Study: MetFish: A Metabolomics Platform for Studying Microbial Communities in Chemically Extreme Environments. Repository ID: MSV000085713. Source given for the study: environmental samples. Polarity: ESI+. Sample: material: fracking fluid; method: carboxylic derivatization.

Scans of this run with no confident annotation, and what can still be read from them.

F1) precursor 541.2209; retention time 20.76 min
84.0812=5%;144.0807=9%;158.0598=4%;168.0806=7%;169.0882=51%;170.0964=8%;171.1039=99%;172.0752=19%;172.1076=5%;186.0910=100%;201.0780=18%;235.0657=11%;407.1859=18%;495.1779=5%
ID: Fragments with one fitting formula: 170.0964 C12H12N+, 144.0807 C10H10N+, 84.0812 C5H10N+.

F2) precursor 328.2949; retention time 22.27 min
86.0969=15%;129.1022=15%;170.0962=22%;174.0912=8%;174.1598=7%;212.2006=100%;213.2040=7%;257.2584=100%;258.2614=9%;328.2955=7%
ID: Formula candidates: C18H38N3O2+ 0.82. If right, neutral C18H37N3O2, [M+H]+. If C18H38N3O2+: fragments: 257.2584 C15H33N2O+, 212.2006 C13H26NO+, 174.1598 C8H20N3O+, 129.1022 C6H13N2O+, 86.0969 C5H12N+.

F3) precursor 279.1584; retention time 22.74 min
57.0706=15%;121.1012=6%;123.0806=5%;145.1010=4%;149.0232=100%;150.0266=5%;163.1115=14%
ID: C16H23O4+; most likely C16H22O4 as [M+H]+. No structure assigned. Likely class: Benzene and substituted derivatives. (p = 1.00).
Structure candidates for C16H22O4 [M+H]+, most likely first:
Dibutyl phthalate, CCCCOC(=O)c1ccccc1C(=O)OCCCC 30%
Diisobutyl phthalate, CC(C)COC(=O)c1ccccc1C(=O)OCC(C)C 10%
MEHP, CCCCC(CC)COC(=O)c1ccccc1C(=O)O 4%
something else 56%
Peaks:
57.0706: C4H9+
121.1012: C9H13+ (loss of C7H10O4)
123.0806: C8H11O+ (loss of C8H12O3)
145.1010: C11H13+ (loss of C5H10O4)
149.0232: C8H5O3+ (loss of C8H18O)
163.1115: C11H15O+ (loss of C5H8O3)

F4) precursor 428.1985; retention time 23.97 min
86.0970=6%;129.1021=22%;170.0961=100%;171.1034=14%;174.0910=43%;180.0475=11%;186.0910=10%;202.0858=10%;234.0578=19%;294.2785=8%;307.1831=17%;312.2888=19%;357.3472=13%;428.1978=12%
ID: Fragments with one fitting formula: 170.0961 C12H12N+, 129.1021 C6H13N2O+, 86.0970 C5H12N+.

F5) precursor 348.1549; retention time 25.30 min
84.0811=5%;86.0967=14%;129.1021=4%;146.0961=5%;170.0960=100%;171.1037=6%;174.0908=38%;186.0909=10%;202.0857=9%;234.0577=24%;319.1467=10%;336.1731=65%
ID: Fragments with one fitting formula: 146.0961 C10H12N+, 86.0967 C5H12N+, 84.0811 C5H10N+.

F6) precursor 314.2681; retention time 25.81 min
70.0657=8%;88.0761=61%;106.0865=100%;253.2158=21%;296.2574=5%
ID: Tentatively the lipid FA 14:1 amide of diethanolamine (C18H35NO3, [M+H]+). (p = 0.51).
Peaks:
70.0657: C4H8N+
88.0761: C4H10NO+
106.0865: C4H12NO2+
253.2158: C16H29O2+ (loss of C2H7NO)

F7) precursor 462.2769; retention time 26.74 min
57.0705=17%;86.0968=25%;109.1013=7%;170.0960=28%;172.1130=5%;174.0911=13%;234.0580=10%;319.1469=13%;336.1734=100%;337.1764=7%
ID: C25H40N3O3S+; most likely C25H39N3O3S as [M+H]+. No structure assigned. Likely class: Naphthalenes. (p = 0.97).
Structure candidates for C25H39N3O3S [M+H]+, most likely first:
CCCCCCCC(=O)NCCCCCNS(=O)(=O)c1cccc2c(N(C)C)cccc12 (in silico) 15%
something else 85%
Peaks:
57.0705: C4H9+
86.0968: C5H12N+
109.1013: C8H13+
170.0960: C12H12N+
172.1130: C12H14N+
174.0911: C11H12NO+
234.0580: C12H12NO2S+
319.1469: C17H23N2O2S+ (loss of C8H17NO)

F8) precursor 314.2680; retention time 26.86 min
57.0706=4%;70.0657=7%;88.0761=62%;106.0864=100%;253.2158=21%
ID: Tentatively the lipid FA 14:1 amide of diethanolamine (C18H35NO3, [M+H]+). (p = 0.51).
Peaks:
57.0706: C4H9+
70.0657: C4H8N+
88.0761: C4H10NO+
106.0864: C4H12NO2+
253.2158: C16H29O2+ (loss of C2H7NO)

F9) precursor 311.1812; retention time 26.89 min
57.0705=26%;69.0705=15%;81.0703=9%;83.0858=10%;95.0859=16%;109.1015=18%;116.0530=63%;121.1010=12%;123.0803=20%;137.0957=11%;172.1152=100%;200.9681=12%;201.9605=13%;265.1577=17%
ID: Fragments with one fitting formula: 121.1010 C9H13+, 109.1015 C8H13+, 95.0859 C7H11+, 83.0858 C6H11+, 81.0703 C6H9+, 69.0705 C5H9+.

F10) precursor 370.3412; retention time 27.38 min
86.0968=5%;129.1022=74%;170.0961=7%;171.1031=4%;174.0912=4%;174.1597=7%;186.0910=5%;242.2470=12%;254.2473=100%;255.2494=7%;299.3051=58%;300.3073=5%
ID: Fragments with one fitting formula: 129.1022 C6H13N2O+, 86.0968 C5H12N+.

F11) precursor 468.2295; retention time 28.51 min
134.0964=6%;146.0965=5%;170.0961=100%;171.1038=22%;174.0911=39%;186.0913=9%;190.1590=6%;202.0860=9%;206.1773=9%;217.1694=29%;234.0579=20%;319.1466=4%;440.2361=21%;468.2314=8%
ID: C26H34N3O3S+; most likely C26H33N3O3S as [M+H]+. No structure assigned. (p = 0.81).
Peaks:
134.0964: C9H12N+
146.0965: C10H12N+
170.0961: C12H12N+
171.1038: C12H13N+•
174.0911: C11H12NO+
186.0913: C12H12NO+
190.1590: C13H20N+
202.0860: C12H12NO2+
217.1694: C14H21N2+
234.0579: C12H12NO2S+
440.2361: C25H34N3O2S+ (loss of CO)
468.2314: C26H34N3O3S+ (precursor)

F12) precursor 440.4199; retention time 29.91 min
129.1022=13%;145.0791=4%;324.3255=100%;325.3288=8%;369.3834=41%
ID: Formula candidates: C26H54N3O2+ 0.84. If right, neutral C26H53N3O2, [M+H]+. If C26H54N3O2+: fragments: 369.3834 C23H49N2O+, 324.3255 C21H42NO+, 129.1022 C6H13N2O+.

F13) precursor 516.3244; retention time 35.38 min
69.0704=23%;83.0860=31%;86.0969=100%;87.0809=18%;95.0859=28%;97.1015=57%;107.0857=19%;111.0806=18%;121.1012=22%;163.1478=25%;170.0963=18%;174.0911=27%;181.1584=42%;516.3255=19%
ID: Formula candidates: C37H42NO+ 0.63. If right, neutral C37H41NO, [M+H]+. If C37H42NO+: peaks explained: 181.1584 C12H21O+, 174.0911 C11H12NO+, 170.0963 C12H12N+, 163.1478 C12H19+, 121.1012 C9H13+, 111.0806 C7H11O+, 107.0857 C8H11+, 97.1015 C7H13+, 95.0859 C7H11+, 87.0809 C5H11O+, 86.0969 C5H12N+, 83.0860 C6H11+, 69.0704 C5H9+.

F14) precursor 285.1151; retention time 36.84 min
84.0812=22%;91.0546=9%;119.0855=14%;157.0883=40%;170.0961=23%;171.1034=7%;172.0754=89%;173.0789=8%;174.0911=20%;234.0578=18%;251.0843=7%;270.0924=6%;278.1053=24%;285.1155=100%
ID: Probably not a sample metabolite as such: calcium adduct ion, CaC13H24NOCl+. (p = 0.50)

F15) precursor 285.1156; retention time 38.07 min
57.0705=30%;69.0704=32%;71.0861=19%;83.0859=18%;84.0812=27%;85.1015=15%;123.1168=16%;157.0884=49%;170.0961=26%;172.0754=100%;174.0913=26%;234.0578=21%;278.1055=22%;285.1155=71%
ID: Fragments with one fitting formula: 123.1168 C9H15+, 85.1015 C6H13+, 84.0812 C5H10N+, 83.0859 C6H11+, 71.0861 C5H11+, 69.0704 C5H9+. Often a marker: 84.0812 (lysine or pipecolate immonium); isomers are possible.

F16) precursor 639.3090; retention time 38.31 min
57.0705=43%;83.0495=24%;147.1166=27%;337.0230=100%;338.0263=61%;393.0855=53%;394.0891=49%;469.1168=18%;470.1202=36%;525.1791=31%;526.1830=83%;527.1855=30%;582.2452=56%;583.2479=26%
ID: Fragments with one fitting formula: 147.1166 C11H15+, 83.0495 C5H7O+.

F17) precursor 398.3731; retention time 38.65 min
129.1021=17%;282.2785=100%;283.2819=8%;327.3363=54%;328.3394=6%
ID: Ion formula probably C23H48N3O2+.

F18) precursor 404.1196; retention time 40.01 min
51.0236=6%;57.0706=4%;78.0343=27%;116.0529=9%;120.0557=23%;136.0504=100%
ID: Formula candidates: C18H22N5O2S2+ 0.42. Fragments with one fitting formula: 120.0557 C6H6N3+, 78.0343 C5H4N+.

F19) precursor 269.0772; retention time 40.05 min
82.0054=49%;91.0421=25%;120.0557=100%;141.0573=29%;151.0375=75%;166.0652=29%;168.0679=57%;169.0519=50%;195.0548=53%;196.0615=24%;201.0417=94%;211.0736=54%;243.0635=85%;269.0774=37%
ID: Ion formula probably C12H9N6O2+. (p = 0.57).
Structure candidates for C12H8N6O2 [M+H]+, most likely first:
5-(benzotriazol-1-yloxy)-2H-benzotriazol-4-ol, Oc1c(On2nnc3ccccc32)ccc2n[nH]nc12 20%
O=[N+]([O-])c1ccccc1N=Nn1nnc2ccccc21 (in silico) 7%
something else 73%
Peaks:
82.0054: C4H2O2+•
91.0421: C6H5N+•
120.0557: C6H6N3+ (loss of C6H3N3O2)
169.0519: C9H5N4+ (loss of C3H4N2O2)
196.0615: C10H6N5+ (loss of C2H3NO2)
201.0417: C9H5N4O2+ (loss of C3H4N2)
211.0736: C10H7N6+ (loss of C2H2O2)
243.0635: C10H7N6O2+ (loss of C2H2)
269.0774: C12H9N6O2+ (precursor)

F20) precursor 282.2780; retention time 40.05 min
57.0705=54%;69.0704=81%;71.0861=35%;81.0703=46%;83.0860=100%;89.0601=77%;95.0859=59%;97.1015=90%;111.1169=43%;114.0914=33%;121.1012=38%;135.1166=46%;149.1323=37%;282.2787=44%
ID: Composition C18H36NO+; not identified further. Likely class: Fatty Acyls. (p = 1.00).
Peaks:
57.0705: C4H9+
69.0704: C5H9+
71.0861: C5H11+
81.0703: C6H9+
83.0860: C6H11+ (loss of C12H25NO)
95.0859: C7H11+ (loss of C11H25NO)
97.1015: C7H13+ (loss of C11H23NO)
111.1169: C8H15+ (loss of C10H21NO)
114.0914: C6H12NO+ (loss of C12H24)
121.1012: C9H13+ (loss of C9H23NO)
135.1166: C10H15+ (loss of C8H21NO)
149.1323: C11H17+ (loss of C7H19NO)
282.2787: C18H36NO+ (precursor)

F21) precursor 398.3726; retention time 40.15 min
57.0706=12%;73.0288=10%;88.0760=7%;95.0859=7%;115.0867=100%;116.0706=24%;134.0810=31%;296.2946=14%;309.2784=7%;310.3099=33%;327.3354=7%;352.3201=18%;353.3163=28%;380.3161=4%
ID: Mass differences fit C2H7N to 353.3163. Fragments with one fitting formula: 134.0810 C5H12NO3+, 116.0706 C5H10NO2+, 115.0867 C5H11N2O+, 95.0859 C7H11+, 88.0760 C4H10NO+, 73.0288 C3H5O2+.

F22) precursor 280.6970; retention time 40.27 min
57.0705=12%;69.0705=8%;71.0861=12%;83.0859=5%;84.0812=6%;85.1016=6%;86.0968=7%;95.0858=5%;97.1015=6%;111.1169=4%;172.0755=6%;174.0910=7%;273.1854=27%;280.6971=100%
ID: Fragments with one fitting formula: 71.0861 C5H11+, 69.0705 C5H9+.

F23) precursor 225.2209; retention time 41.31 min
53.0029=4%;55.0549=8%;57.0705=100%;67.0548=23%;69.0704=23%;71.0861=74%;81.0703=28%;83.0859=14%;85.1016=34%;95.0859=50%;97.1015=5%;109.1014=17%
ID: Composition C15H29O+; not identified further. Likely class: Fatty Acyls. (p = 1.00).
Structure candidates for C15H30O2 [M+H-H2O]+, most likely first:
Pentadecanoic acid, CCCCCCCCCCCCCCC(=O)O 30%
2-hydroxypentadecan-4-one, CCCCCCCCCCCC(=O)CC(C)O 17%
1-hydroxypentadecan-3-one, CCCCCCCCCCCCC(=O)CCO 6%
1-hydroxypentadecan-4-one, CCCCCCCCCCCC(=O)CCCO 5%
something else 42%
Peaks:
55.0549: C4H7+ (loss of C11H22O)
57.0705: C4H9+ (loss of C11H20O)
67.0548: C5H7+ (loss of C10H22O)
69.0704: C5H9+ (loss of C10H20O)
71.0861: C5H11+ (loss of C10H18O)
81.0703: C6H9+ (loss of C9H20O)
83.0859: C6H11+ (loss of C9H18O)
85.1016: C6H13+ (loss of C9H16O)
95.0859: C7H11+ (loss of C8H18O)
97.1015: C7H13+ (loss of C8H16O)
109.1014: C8H13+ (loss of C7H16O)

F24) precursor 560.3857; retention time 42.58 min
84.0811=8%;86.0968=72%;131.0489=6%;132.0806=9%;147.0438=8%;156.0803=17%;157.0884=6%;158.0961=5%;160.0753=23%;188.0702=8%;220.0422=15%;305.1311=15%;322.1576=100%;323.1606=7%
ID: C32H54N3O3S+; most likely C32H53N3O3S as [M+H]+. No structure assigned. Likely class: Naphthalenes. (p = 0.90).
Structure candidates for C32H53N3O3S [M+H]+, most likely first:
CCCCCCCCCCCCCCCC(=O)NCCCCCNS(=O)(=O)c1cccc2c(NC)cccc12 (in silico) 20%
something else 80%
Peaks:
84.0811: C5H10N+
86.0968: C5H12N+
131.0489: C9H7O+
132.0806: C9H10N+
147.0438: C9H7O2+
156.0803: C11H10N+
158.0961: C11H12N+
160.0753: C10H10NO+
188.0702: C11H10NO2+
220.0422: C11H10NO2S+
